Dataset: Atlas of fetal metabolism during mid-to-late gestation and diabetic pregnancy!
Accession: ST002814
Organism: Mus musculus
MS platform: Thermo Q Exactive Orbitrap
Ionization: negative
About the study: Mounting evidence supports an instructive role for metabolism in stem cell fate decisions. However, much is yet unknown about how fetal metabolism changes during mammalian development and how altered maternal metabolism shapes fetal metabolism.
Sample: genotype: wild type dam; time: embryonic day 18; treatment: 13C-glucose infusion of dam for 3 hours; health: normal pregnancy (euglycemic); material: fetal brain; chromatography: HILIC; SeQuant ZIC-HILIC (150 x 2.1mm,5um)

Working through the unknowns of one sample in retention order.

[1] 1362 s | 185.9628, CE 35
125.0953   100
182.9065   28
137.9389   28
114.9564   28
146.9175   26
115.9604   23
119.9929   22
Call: Reads as inorganic or metal-containing ion. Confidence 0.80.

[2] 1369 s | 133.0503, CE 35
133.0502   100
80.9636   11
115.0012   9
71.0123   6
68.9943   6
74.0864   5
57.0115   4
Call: Ion formula probably C5H9O4-. A better scan would help confirm this.

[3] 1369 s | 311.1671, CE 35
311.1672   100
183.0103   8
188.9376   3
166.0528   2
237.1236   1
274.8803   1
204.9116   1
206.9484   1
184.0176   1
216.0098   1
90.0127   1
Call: Ion formula probably C17H27O3S-.
